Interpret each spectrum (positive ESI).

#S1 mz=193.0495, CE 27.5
- 193.049,100.0 (precursor)
- 67.019,3.0 (C4H3O+)
- 153.018,2.8 (C7H5O4+ loss of C3H4)
- 147.044,2.1 (C9H7O2+ loss of CH2O2)
- 85.029,1.9 (C4H5O2+)
- 105.070,1.7 (C8H9+ loss of C2O4)
- 169.050,1.7
- 125.060,1.5
- 133.065,1.4
- 68.998,1.3 (C3HO2+)
- 151.039,1.2 (C8H7O3+ loss of C2H2O)
- 161.060,1.2
- 133.101,0.9
- 135.117,0.9
- 91.055,0.8 (C7H7+)
- 127.039,0.8 (C6H7O3+ loss of C4H2O)
- 175.148,0.7
- 109.101,0.6
- 81.034,0.5 (C5H5O+)
- 109.029,0.5 (C6H5O2+ loss of C4H4O2)
- 115.055,0.5 (C9H7+ loss of CH2O4)
- 119.050,0.5 (C8H7O+ loss of C2H2O3)
- 119.086,0.5
-> Tentatively Noreugenin, Cc1cc(=O)c2c(O)cc(O)cc2o1 (C10H8O4, [M+H]+). Likely class: Benzopyrans. Confidence 0.52.
Structure candidates for C10H8O4 [M+H]+, most likely first: Noreugenin, Cc1cc(=O)c2c(O)cc(O)cc2o1, p=0.52 | 2,7-dimethylpyrano[2,3-b]pyran-4,5-dione, Cc1cc(=O)c2c(=O)cc(C)oc2o1, p=0.04 | other, p=0.44

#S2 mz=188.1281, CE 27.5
- 83.013,100.0 (C4H3O2+)
- 170.118,97.6 (C9H16NO2+ loss of H2O)
- 88.113,86.0 (C5H14N+)
- 100.040,53.7 (C4H6NO2+ loss of C5H12O)
- 71.086,33.7 (C5H11+)
- 82.029,18.1 (C4H4NO+)
- 55.019,17.4 (C3H3O+)
- 86.097,14.2 (C5H12N+)
- 84.045,14.0 (C4H6NO+)
- 142.123,13.4 (C8H16NO+ loss of CH2O2)
- 188.129,8.5 (precursor)
- 161.060,7.1
- 146.060,7.0
- 72.045,6.9 (C3H6NO+)
- 118.066,5.5 (C8H8N+ loss of CH10O3)
- 143.049,5.2
- 96.045,4.4 (C5H6NO+ loss of C4H12O2)
- 115.054,4.4
- 119.086,4.2
- 56.966,4.0
-> C9H18NO3+; most likely C9H17NO3 as [M+H]+. No structure assigned. Confidence 0.88.

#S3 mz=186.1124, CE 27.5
- 86.097,100.0 (C5H12N+)
- 69.071,88.4 (C5H9+)
- 114.055,82.3 (C5H8NO2+ loss of C4H8O)
- 100.040,59.5 (C4H6NO2+ loss of C5H10O)
- 85.029,50.6 (C4H5O2+)
- 145.028,49.9
- 89.039,49.6 (C7H5+ loss of C2H11NO3)
- 117.034,48.4
- 181.029,42.6
- 126.055,39.2 (C6H8NO2+ loss of C3H8O)
- 158.060,38.7
- 186.112,38.2 (precursor)
- 168.102,33.1 (C9H14NO2+ loss of H2O)
- 83.013,26.6 (C4H3O2+)
- 140.107,26.2 (C8H14NO+ loss of CH2O2)
- 72.045,24.8 (C3H6NO+)
- 131.049,21.0
- 139.018,18.9
- 103.055,18.5 (C8H7+ loss of CH9NO3)
- 84.045,17.1 (C4H6NO+)
- 163.018,16.9
- 130.050,16.4 (C5H8NO3+ loss of C4H8)
- 84.081,15.4 (C5H10N+)
- 135.044,13.0
- 130.065,12.7
- 96.081,12.0 (C6H10N+ loss of C3H6O3)
- 163.039,11.4
- 118.050,11.1 (C4H8NO3+ loss of C5H8)
-> C9H16NO3+; most likely C9H15NO3 as [M+H]+. No structure assigned. Confidence 0.80.

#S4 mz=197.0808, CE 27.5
- 151.039,100.0 (C8H7O3+ loss of C2H6O)
- 73.029,19.4 (C3H5O2+)
- 179.070,15.4 (C10H11O3+ loss of H2O)
- 125.060,13.3 (C7H9O2+ loss of C3H4O2)
- 150.969,11.0
- 173.985,6.6
- 141.055,5.2 (C7H9O3+ loss of C3H4O)
- 197.081,4.8 (precursor)
- 132.958,4.1
-> Tentatively beta-Hydroxypropiovanillone, COc1cc(C(=O)CCO)ccc1O (C10H12O4, [M+H]+). Likely class: Organooxygen compounds. Confidence 0.62.
Structure candidates for C10H12O4 [M+H]+, most likely first: beta-Hydroxypropiovanillone, COc1cc(C(=O)CCO)ccc1O, p=0.62 | other, p=0.38

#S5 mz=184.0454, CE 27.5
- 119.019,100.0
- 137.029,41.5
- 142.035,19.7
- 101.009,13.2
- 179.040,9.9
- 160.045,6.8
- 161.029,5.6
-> Reads as magnesium adduct ion (MgC6H10NO4+). Confidence 0.63.

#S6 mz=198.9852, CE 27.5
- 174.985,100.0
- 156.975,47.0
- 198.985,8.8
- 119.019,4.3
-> Reads as inorganic or metal-containing ion. Confidence 0.80.

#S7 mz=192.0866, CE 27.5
- 150.969,100.0
- 84.045,73.9 (C4H6NO+)
- 110.060,40.2 (C6H8NO+ loss of CH6O4)
- 174.077,38.4 (C7H12NO4+ loss of H2O)
- 98.061,35.9 (C5H8NO+ loss of C2H6O4)
- 86.061,30.2 (C4H8NO+)
- 132.958,27.7
- 156.066,26.2 (C7H10NO3+ loss of 2 H2O)
- 82.066,24.9 (C5H8N+)
- 128.071,23.5 (C6H10NO2+ loss of CH2O2 + H2O)
- 192.088,20.3 (precursor)
- 60.045,19.4 (C2H6NO+)
- 74.061,19.2 (C3H8NO+)
- 56.050,18.6 (C3H6N+)
- 91.055,18.1
- 100.076,18.0 (C5H10NO+ loss of C2H4O4)
- 70.066,17.9 (C4H8N+)
- 56.966,17.4
- 126.055,16.8 (C6H8NO2+ loss of CH6O3)
- 90.948,15.7
- 85.029,15.4 (C4H5O2+)
- 72.938,14.9
- 146.060,14.9
- 83.050,14.7 (C5H7O+)
- 138.055,14.0 (C7H8NO2+ loss of 3 H2O)
- 114.055,12.5 (C5H8NO2+ loss of C2H6O3)
- 72.045,12.2 (C3H6NO+)
- 80.050,11.9 (C5H6N+)
-> Ion formula C7H14NO5+; adduct and structure open. Confidence 0.98.
Structure candidates for C7H13NO5 [M+H]+, most likely first: 3-amino-4,5-dihydroxy-6-(hydroxymethyl)oxane-2-carbaldehyde, NC1C(C=O)OC(CO)C(O)C1O, p=0.07 | CC1OC(O)C(O)C(O)C1NC=O, p=0.06 | 2-Amino-5-epi-valiolone, NC1C(=O)CC(O)(CO)C(O)C1O, p=0.04 | other, p=0.83

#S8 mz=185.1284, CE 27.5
- 98.024,100.0 (C4H4NO2+ loss of C5H13N)
- 70.029,71.4 (C3H4NO+)
- 88.113,54.8 (C5H14N+ loss of C4H3NO2)
- 112.040,51.3 (C5H6NO2+ loss of C4H11N)
- 71.086,29.3 (C5H11+)
- 168.102,18.6 (C9H14NO2+ loss of NH3)
- 84.045,16.0 (C4H6NO+)
- 114.055,14.8 (C5H8NO2+ loss of C4H9N)
- 85.029,11.0 (C4H5O2+)
- 181.029,10.8
- 55.019,7.7 (C3H3O+)
- 126.055,7.7 (C6H8NO2+ loss of C3H9N)
- 72.045,6.9 (C3H6NO+)
- 86.097,6.8 (C5H12N+ loss of C4H5NO2)
- 116.034,6.4
- 69.071,6.3 (C5H9+)
- 70.065,5.2 (C4H8N+)
- 72.082,5.1 (C4H10N+)
- 110.072,4.7
- 139.018,4.5
- 100.040,4.4 (C4H6NO2+ loss of C5H11N)
- 163.018,4.4
- 56.966,4.1
-> C9H17N2O2+; most likely C9H16N2O2 as [M+H]+. No structure assigned. Confidence 0.82.

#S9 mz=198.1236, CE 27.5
- 95.061,100.0 (C5H7N2+)
- 60.082,23.3 (C3H10N+)
- 154.134,22.6 (C8H16N3+ loss of CO2)
- 68.050,9.4 (C4H6N+)
- 81.034,8.2 (C5H5O+)
-> Tentatively Hercynine, C[N+](C)(C)C(Cc1cnc[nH]1)C(=O)[O-] (C9H15N3O2, [M+H]+). Likely class: Carboxylic acids and derivatives. Confidence 0.70.
Structure candidates for C9H15N3O2 [M+H]+, most likely first: Hercynine, C[N+](C)(C)C(Cc1cnc[nH]1)C(=O)[O-], p=0.70 | other, p=0.30

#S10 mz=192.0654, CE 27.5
- 146.060,100.0 (C9H8NO+ loss of CH2O2)
- 150.969,33.7
- 146.096,23.3
- 174.055,22.3 (C10H8NO2+ loss of H2O)
- 94.066,21.4 (C6H8N+ loss of C4H2O3)
- 104.050,17.4 (C7H6N+ loss of C3H4O3)
- 132.044,15.8 (C8H6NO+ loss of C2H4O2)
- 192.065,15.2 (precursor)
- 150.055,14.2 (C8H8NO2+ loss of C2H2O)
- 118.065,12.4 (C8H8N+ loss of C2H2O3)
- 99.008,12.0 (C4H3O3+ loss of C6H7N)
- 132.958,10.5
- 91.055,9.3 (C7H7+)
- 120.081,6.9 (C8H10N+ loss of C2O3)
- 105.070,5.1 (C8H9+ loss of C2HNO3)
- 56.966,4.8
- 90.948,4.8
- 72.938,4.7
- 123.044,4.7 (C7H7O2+ loss of C3H3NO)
- 136.076,4.7 (C8H10NO+ loss of C2O2)
- 164.070,4.5 (C9H10NO2+ loss of CO)
- 177.078,4.4
- 85.029,4.1 (C4H5O2+)
-> C10H10NO3+; most likely C10H9NO3 as [M+H]+. No structure assigned. Confidence 0.90.

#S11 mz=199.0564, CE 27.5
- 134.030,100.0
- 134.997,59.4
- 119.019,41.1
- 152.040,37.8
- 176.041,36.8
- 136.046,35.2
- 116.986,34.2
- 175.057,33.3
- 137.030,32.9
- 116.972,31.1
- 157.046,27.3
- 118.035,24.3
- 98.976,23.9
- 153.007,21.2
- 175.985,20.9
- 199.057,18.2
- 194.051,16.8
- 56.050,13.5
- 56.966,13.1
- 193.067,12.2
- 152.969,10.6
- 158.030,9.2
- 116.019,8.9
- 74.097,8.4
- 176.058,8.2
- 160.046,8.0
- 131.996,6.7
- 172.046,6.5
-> Losses from the precursor: C2H2O to 157.046.

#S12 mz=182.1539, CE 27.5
- 182.154,100.0 (precursor)
- 69.071,73.6 (C5H9+)
- 109.102,53.2 (C8H13+ loss of C3H7NO)
- 58.030,37.3 (C2H4NO+)
- 133.101,29.0 (C10H13+ loss of CH7NO)
- 138.128,24.9 (C9H16N+ loss of C2H4O)
- 81.071,23.7 (C6H9+)
- 67.055,21.7 (C5H7+)
- 107.086,21.5 (C8H11+ loss of C3H9NO)
- 135.117,19.2 (C10H15+ loss of CH5NO)
- 126.092,17.6 (C7H12NO+ loss of C4H8)
- 114.092,16.5 (C6H12NO+ loss of C5H8)
- 153.127,15.2 (C10H17O+ loss of CH3N)
- 105.070,15.0 (C8H9+ loss of C3H11NO)
- 81.034,12.4 (C5H5O+)
- 152.070,11.8
- 151.112,10.9 (C10H15O+ loss of CH5N)
- 93.070,10.6 (C7H9+ loss of C4H11NO)
- 98.060,10.2 (C5H8NO+ loss of C6H12)
- 55.055,9.2 (C4H7+)
- 84.081,8.5 (C5H10N+ loss of C6H10O)
- 100.076,8.2 (C5H10NO+ loss of C6H10)
- 79.055,7.9 (C6H7+)
- 83.086,7.8 (C6H11+ loss of C5H9NO)
- 123.117,7.8 (C9H15+ loss of C2H5NO)
- 95.086,6.5 (C7H11+ loss of C4H9NO)
- 91.055,6.0 (C7H7+ loss of C4H13NO)
- 97.065,5.6 (C6H9O+ loss of C5H11N)
-> C11H20NO+; most likely C11H19NO as [M+H]+. No structure assigned. Confidence 0.84.

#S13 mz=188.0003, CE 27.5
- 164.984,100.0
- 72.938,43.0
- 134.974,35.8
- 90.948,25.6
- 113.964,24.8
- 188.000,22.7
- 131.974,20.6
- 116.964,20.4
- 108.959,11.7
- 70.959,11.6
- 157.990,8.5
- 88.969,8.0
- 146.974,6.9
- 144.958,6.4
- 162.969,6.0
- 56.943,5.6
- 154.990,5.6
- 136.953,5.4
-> Reads as inorganic or metal-containing ion. Confidence 0.80.

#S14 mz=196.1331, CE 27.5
- 80.050,100.0 (C5H6N+)
- 150.969,64.5
- 105.070,46.9 (C8H9+ loss of C3H9NO2)
- 70.066,44.8 (C4H8N+)
- 82.066,44.8 (C5H8N+)
- 196.133,44.4 (precursor)
- 173.985,40.9
- 55.055,37.0 (C4H7+)
- 91.055,34.3 (C7H7+)
- 83.050,32.6 (C5H7O+)
- 81.034,31.9 (C5H5O+)
- 178.123,31.6 (C11H16NO+ loss of H2O)
- 98.061,31.4 (C5H8NO+ loss of C6H10O)
- 79.055,30.5 (C6H7+)
- 133.101,28.1 (C10H13+ loss of CH5NO2)
- 93.070,26.5 (C7H9+)
- 126.055,24.6 (C6H8NO2+ loss of C5H10)
- 132.958,22.3
- 94.066,22.2 (C6H8N+)
- 81.071,20.3 (C6H9+)
- 70.959,18.7
- 67.055,17.5 (C5H7+)
- 107.086,17.5 (C8H11+ loss of C3H7NO2)
- 155.974,17.4
- 111.985,17.2
- 96.045,15.1 (C5H6NO+)
- 108.081,14.9 (C7H10N+ loss of C4H8O2)
- 56.966,14.6
-> Ion formula probably C11H18NO2+. Confidence 0.86.

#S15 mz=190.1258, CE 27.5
- 190.126,100.0 (precursor)
- 134.063,45.7 (C5H12NOS+ loss of C4H8)
- 78.002,42.1 (CH4NOS+)
- 57.071,25.7 (C4H9+)
- 86.097,10.0 (C5H12N+)
- 59.991,4.6 (CH2NS+)
- 148.079,3.3 (C6H14NOS+ loss of C3H6)
-> C9H20NOS+; most likely C9H19NOS as [M+H]+. No structure assigned. Confidence 0.87.

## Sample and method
Study organism: Hemerocallis fulva
Mass spectrometer: Q Exactive
Data set: Reference metabolome of Hemerocallis fulva, several tissues, redundant spectra removed
